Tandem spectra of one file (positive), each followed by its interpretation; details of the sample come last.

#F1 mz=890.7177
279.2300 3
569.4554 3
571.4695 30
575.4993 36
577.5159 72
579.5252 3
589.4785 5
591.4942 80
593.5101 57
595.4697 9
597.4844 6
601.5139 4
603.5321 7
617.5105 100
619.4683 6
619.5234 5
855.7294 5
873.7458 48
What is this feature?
Composition C57H96NO6+; not identified further. A better scan would help confirm this. RT = 570 s

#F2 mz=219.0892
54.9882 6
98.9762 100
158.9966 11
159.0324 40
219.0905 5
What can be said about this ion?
Reads as metal adduct ion. RT = 1105 s

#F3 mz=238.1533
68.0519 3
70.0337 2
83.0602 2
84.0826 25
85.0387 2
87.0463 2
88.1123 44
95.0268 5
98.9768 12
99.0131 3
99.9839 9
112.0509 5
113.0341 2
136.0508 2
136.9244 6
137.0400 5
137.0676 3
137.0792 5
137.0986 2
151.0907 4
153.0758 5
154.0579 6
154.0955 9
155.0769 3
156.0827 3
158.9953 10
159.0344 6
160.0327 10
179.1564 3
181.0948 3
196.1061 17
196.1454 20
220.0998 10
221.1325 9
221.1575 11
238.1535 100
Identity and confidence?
Fragments with one fitting formula: 88.1123 C5H14N+, 83.0602 C4H7N2+. No confident formula. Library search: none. RT = 1096 s

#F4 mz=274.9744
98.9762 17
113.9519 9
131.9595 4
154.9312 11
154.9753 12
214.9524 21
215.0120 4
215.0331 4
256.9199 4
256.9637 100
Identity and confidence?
Reads as inorganic or metal-containing ion. RT = 1094 s

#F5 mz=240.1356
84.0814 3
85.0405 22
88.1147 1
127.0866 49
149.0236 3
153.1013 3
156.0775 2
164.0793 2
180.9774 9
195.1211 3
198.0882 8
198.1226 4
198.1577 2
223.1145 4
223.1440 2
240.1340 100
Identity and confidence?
Fragments with one fitting formula: 85.0405 C3H5N2O+, 84.0814 C5H10N+. No confident formula. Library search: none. RT = 1111 s

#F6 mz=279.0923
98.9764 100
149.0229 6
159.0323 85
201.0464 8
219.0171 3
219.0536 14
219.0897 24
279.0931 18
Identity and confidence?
Reads as metal adduct ion. RT = 1087 s

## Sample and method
Source: Rattus norvegicus
Study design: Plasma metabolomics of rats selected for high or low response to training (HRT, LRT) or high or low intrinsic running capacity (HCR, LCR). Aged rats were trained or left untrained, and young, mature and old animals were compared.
Material: plasma
Sex: Female
Strain: high responder to training (HRT)
Treatment: untrained control
Time: 106 week of age
Method: RP LC-QTOF
Data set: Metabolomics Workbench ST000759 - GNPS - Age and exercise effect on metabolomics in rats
